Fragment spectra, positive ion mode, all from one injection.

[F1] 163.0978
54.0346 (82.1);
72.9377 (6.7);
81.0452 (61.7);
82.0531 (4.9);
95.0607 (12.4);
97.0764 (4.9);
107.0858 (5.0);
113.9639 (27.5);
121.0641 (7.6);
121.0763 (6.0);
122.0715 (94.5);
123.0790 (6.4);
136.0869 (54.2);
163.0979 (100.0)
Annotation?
Low-mass fragments fit 136.0869 C7H10N3+, 122.0715 C6H8N3+, 121.0763 C7H9N2+, 107.0858 C8H11+, 97.0764 C5H9N2+, 95.0607 C5H7N2+, 81.0452 C4H5N2+. No formula scored well. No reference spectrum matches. Elutes at 579 s.

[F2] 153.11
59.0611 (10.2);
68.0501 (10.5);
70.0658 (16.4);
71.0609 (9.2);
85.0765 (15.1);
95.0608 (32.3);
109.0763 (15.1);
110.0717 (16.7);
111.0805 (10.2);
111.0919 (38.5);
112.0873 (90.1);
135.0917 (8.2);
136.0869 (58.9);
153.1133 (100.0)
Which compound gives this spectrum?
Low-mass fragments fit 85.0765 C4H9N2+, 71.0609 C3H7N2+, 70.0658 C4H8N+, 59.0611 C2H7N2+. Possible markers: 70.0658 (proline immonium). No formula scored well. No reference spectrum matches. Elutes at 579 s.

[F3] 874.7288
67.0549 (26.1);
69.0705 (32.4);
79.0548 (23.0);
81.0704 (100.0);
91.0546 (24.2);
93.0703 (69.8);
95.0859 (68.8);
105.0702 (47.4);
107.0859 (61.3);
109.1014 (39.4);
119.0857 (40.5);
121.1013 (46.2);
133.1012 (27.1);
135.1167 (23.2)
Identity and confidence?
Low-mass fragments fit 119.0857 C9H11+, 109.1014 C8H13+, 107.0859 C8H11+, 105.0702 C8H9+, 95.0859 C7H11+, 93.0703 C7H9+, 91.0546 C7H7+, 81.0704 C6H9+, 79.0548 C6H7+, 69.0705 C5H9+, 67.0549 C5H7+. Possible markers: 91.0546 (benzyl or tropylium). No formula scored well. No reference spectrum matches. Elutes at 579 s.

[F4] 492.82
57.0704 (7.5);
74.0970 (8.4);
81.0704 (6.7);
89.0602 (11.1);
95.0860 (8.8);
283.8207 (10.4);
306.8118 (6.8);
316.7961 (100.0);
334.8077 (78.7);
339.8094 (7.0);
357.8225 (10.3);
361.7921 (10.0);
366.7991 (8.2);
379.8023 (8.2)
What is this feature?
Reads as inorganic or metal-containing ion. Estimated probability 0.80. Elutes at 580 s.

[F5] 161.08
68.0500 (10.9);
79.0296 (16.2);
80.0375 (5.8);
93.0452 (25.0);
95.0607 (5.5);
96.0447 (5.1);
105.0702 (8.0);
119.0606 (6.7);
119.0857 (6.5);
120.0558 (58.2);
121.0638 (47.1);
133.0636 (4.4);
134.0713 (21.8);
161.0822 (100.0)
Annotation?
Low-mass fragments fit 96.0447 C5H6NO+, 95.0607 C5H7N2+, 93.0452 C5H5N2+, 79.0296 C4H3N2+, 68.0500 C4H6N+. No formula scored well. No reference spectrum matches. Elutes at 580 s.

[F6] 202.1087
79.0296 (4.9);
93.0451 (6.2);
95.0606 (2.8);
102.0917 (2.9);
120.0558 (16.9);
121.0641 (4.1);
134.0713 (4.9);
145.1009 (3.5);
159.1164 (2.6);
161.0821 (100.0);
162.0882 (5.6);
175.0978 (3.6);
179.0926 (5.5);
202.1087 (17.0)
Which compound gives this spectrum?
Low-mass fragments fit 161.0821 C8H9N4+, 120.0558 C6H6N3+, 93.0451 C5H5N2+. No formula scored well. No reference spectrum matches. Elutes at 580 s.

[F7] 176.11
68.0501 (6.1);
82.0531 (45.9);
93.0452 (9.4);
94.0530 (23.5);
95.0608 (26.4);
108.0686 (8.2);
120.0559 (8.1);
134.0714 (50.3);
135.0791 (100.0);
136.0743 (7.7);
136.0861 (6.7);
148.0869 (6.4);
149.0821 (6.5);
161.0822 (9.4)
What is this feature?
No formula scored well. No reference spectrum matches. Elutes at 581 s.

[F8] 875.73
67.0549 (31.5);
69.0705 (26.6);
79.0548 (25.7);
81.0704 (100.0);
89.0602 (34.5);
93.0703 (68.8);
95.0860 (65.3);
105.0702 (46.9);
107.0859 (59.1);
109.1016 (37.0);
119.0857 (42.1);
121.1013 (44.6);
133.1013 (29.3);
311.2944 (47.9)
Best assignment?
Low-mass fragments fit 119.0857 C9H11+, 109.1016 C8H13+, 107.0859 C8H11+, 105.0702 C8H9+, 95.0860 C7H11+, 93.0703 C7H9+, 89.0602 C4H9O2+, 81.0704 C6H9+, 79.0548 C6H7+, 69.0705 C5H9+, 67.0549 C5H7+. Possible markers: 89.0602 (polyethylene glycol unit). No formula scored well. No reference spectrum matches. Elutes at 581 s.

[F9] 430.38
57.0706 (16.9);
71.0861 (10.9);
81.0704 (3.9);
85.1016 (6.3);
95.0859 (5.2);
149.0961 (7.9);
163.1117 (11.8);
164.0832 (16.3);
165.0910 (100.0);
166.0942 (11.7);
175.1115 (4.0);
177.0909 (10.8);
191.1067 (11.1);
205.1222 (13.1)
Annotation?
Low-mass fragments fit 163.1117 C11H15O+, 149.0961 C10H13O+, 95.0859 C7H11+, 85.1016 C6H13+, 71.0861 C5H11+. No formula scored well. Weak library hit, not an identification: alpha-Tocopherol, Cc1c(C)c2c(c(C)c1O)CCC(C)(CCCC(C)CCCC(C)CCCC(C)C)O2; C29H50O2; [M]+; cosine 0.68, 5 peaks. Elutes at 581 s.

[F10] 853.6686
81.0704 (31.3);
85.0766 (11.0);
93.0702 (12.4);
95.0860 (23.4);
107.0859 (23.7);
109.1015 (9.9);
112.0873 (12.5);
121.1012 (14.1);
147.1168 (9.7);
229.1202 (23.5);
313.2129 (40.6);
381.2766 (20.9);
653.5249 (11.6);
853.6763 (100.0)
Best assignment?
Low-mass fragments fit 147.1168 C11H15+, 112.0873 C5H10N3+, 109.1015 C8H13+, 107.0859 C8H11+, 95.0860 C7H11+, 93.0702 C7H9+, 85.0766 C4H9N2+, 81.0704 C6H9+. No formula scored well. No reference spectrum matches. Elutes at 581 s.

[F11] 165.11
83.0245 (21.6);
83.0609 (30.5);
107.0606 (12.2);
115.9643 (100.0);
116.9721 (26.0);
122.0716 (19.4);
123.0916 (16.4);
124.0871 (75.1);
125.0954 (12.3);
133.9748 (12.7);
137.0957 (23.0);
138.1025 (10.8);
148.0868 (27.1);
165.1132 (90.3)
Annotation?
Low-mass fragments fit 83.0609 C4H7N2+. No formula scored well. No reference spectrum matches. Elutes at 581 s.

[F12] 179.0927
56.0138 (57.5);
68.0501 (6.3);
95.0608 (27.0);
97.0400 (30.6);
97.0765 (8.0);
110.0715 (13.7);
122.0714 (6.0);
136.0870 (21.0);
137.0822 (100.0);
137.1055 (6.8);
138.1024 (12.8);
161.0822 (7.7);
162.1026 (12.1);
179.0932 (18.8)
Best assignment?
Low-mass fragments fit 161.0822 C8H9N4+, 137.0822 C6H9N4+, 136.0870 C7H10N3+, 122.0714 C6H8N3+, 110.0715 C5H8N3+, 97.0765 C5H9N2+, 97.0400 C4H5N2O+, 95.0608 C5H7N2+, 68.0501 C4H6N+. No formula scored well. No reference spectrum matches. Elutes at 581 s.

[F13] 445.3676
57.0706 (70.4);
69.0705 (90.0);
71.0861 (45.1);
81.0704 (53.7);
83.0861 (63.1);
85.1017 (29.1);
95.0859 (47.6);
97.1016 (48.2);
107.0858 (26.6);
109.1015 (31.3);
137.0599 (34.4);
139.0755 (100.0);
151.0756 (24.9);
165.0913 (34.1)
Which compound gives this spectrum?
Low-mass fragments fit 109.1015 C8H13+, 107.0858 C8H11+, 97.1016 C7H13+, 95.0859 C7H11+, 85.1017 C6H13+, 83.0861 C6H11+, 81.0704 C6H9+, 71.0861 C5H11+, 69.0705 C5H9+. No formula scored well. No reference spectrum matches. Elutes at 581 s.

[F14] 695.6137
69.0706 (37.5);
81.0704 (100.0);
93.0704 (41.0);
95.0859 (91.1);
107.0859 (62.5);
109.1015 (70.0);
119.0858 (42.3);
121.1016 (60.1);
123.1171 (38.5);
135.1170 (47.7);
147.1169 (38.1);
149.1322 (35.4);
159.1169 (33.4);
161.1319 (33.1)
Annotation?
Low-mass fragments fit 159.1169 C12H15+, 149.1322 C11H17+, 147.1169 C11H15+, 123.1171 C9H15+, 119.0858 C9H11+, 109.1015 C8H13+, 107.0859 C8H11+, 95.0859 C7H11+, 93.0704 C7H9+, 81.0704 C6H9+. No formula scored well. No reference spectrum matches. Elutes at 582 s.

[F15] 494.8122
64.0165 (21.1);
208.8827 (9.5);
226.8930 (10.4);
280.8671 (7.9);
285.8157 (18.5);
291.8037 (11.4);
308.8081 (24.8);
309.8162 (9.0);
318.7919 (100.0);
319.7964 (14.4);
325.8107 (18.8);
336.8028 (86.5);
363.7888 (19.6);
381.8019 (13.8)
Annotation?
Reads as inorganic or metal-containing ion. Estimated probability 0.80. Elutes at 582 s.

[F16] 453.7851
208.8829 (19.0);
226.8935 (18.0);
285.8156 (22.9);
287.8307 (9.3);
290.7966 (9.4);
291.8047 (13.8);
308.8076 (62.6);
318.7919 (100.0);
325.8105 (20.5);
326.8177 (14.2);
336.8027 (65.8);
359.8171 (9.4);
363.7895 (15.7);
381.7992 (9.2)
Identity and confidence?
Reads as inorganic or metal-containing ion. Estimated probability 0.80. Elutes at 582 s.

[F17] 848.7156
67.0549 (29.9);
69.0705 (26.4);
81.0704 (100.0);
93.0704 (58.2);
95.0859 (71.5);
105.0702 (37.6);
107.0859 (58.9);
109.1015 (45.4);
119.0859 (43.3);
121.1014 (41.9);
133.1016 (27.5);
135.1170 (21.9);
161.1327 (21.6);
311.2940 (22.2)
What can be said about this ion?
Low-mass fragments fit 161.1327 C12H17+, 119.0859 C9H11+, 109.1015 C8H13+, 107.0859 C8H11+, 105.0702 C8H9+, 95.0859 C7H11+, 93.0704 C7H9+, 81.0704 C6H9+, 69.0705 C5H9+, 67.0549 C5H7+. No formula scored well. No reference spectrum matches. Elutes at 582 s.

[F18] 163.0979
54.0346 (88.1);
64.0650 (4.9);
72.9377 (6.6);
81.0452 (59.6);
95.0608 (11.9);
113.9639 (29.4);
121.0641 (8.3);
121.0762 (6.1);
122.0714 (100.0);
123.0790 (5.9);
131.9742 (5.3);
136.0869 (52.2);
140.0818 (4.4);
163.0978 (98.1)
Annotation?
Low-mass fragments fit 136.0869 C7H10N3+, 122.0714 C6H8N3+, 121.0762 C7H9N2+, 95.0608 C5H7N2+, 81.0452 C4H5N2+. No formula scored well. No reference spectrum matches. Elutes at 582 s.

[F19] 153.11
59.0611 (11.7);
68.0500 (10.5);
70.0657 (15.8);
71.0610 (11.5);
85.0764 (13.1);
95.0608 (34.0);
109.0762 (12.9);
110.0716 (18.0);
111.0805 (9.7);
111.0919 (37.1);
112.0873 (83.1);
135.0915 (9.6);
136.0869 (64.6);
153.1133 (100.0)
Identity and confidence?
Low-mass fragments fit 85.0764 C4H9N2+, 71.0610 C3H7N2+, 70.0657 C4H8N+, 59.0611 C2H7N2+. Possible markers: 70.0657 (proline immonium). No formula scored well. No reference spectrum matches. Elutes at 583 s.

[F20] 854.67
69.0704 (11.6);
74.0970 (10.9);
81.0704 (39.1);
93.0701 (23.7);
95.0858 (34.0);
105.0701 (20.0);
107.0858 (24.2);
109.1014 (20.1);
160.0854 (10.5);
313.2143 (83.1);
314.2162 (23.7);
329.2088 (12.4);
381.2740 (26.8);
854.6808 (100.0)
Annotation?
Low-mass fragments fit 109.1014 C8H13+, 107.0858 C8H11+, 105.0701 C8H9+, 95.0858 C7H11+, 93.0701 C7H9+, 81.0704 C6H9+, 74.0970 C4H12N+, 69.0704 C5H9+. No formula scored well. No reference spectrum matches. Elutes at 583 s.

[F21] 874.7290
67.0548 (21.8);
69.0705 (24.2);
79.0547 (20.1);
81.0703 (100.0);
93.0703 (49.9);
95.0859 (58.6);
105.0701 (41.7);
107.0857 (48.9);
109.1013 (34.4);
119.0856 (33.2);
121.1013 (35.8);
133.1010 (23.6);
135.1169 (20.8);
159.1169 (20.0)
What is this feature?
Low-mass fragments fit 159.1169 C12H15+, 119.0856 C9H11+, 109.1013 C8H13+, 107.0857 C8H11+, 105.0701 C8H9+, 95.0859 C7H11+, 93.0703 C7H9+, 81.0703 C6H9+, 79.0547 C6H7+, 69.0705 C5H9+, 67.0548 C5H7+. No formula scored well. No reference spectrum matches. Elutes at 583 s.

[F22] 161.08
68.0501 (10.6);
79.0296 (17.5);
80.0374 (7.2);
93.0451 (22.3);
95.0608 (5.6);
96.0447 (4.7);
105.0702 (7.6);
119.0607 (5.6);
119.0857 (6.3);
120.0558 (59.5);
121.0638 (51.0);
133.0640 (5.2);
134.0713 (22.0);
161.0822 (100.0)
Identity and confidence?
Low-mass fragments fit 96.0447 C5H6NO+, 95.0608 C5H7N2+, 93.0451 C5H5N2+, 79.0296 C4H3N2+, 68.0501 C4H6N+. No formula scored well. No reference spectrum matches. Elutes at 583 s.

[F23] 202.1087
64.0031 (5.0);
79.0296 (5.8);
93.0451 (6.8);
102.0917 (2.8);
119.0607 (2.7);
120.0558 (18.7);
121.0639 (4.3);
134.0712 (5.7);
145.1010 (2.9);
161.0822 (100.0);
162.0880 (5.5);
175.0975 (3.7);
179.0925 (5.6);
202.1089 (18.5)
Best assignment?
Low-mass fragments fit 161.0822 C8H9N4+, 134.0712 C7H8N3+, 120.0558 C6H6N3+, 93.0451 C5H5N2+, 79.0296 C4H3N2+. No formula scored well. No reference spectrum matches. Elutes at 583 s.

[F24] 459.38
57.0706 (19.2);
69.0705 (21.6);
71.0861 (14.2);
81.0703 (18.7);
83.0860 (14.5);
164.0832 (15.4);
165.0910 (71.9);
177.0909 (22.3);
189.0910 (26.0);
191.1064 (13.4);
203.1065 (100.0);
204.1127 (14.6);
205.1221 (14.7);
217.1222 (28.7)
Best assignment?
Low-mass fragments fit 83.0860 C6H11+, 81.0703 C6H9+, 71.0861 C5H11+, 69.0705 C5H9+. No formula scored well. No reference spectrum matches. Elutes at 584 s.

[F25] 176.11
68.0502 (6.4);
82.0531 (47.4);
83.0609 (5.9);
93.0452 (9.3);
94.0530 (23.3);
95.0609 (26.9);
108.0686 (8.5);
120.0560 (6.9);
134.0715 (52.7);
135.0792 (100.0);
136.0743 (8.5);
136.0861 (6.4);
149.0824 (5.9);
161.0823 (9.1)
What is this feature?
No formula scored well. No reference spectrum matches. Elutes at 584 s.

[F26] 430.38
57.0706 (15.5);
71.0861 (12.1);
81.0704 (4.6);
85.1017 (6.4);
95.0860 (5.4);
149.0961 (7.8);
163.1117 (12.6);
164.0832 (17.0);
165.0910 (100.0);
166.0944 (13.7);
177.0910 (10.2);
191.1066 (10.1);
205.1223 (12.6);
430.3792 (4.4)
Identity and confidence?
Low-mass fragments fit 163.1117 C11H15O+, 149.0961 C10H13O+, 95.0860 C7H11+, 85.1017 C6H13+, 71.0861 C5H11+. No formula scored well. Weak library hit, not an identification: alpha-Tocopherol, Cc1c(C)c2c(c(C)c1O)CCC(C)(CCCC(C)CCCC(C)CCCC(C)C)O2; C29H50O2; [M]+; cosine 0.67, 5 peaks. Elutes at 584 s.

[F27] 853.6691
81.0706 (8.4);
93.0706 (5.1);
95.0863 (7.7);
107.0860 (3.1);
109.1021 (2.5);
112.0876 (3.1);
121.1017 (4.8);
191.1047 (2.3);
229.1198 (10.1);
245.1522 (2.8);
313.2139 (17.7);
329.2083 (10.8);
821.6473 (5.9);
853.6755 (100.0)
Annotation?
Low-mass fragments fit 107.0860 C8H11+, 93.0706 C7H9+. No formula scored well. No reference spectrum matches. Elutes at 584 s.

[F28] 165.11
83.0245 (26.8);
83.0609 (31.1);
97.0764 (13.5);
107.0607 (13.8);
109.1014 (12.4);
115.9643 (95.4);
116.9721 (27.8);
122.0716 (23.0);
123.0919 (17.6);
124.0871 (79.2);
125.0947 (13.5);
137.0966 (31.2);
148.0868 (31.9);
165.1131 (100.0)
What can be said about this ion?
Low-mass fragments fit 97.0764 C5H9N2+, 83.0609 C4H7N2+. No formula scored well. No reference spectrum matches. Elutes at 584 s.

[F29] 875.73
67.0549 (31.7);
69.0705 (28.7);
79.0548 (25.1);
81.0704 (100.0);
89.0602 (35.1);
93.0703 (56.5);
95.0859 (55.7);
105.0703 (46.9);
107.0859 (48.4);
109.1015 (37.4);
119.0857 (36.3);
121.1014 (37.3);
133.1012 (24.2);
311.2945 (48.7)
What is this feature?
Low-mass fragments fit 119.0857 C9H11+, 109.1015 C8H13+, 107.0859 C8H11+, 105.0703 C8H9+, 95.0859 C7H11+, 93.0703 C7H9+, 89.0602 C4H9O2+, 81.0704 C6H9+, 79.0548 C6H7+, 69.0705 C5H9+, 67.0549 C5H7+. Possible markers: 89.0602 (polyethylene glycol unit). No formula scored well. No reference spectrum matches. Elutes at 585 s.

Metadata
Sample origin: Euphorbiaceae
Instrument: Q-Exactive Plus
Preparation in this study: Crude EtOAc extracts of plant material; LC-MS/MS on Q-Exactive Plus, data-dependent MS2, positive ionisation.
Material: plant crude extract
Method: Q-Exactive Plus, ddMS2, positive mode
Setting: New Caledonia
Extract: ethyl acetate
Title: New Caledonian Euphorbiaceae part2
MassIVE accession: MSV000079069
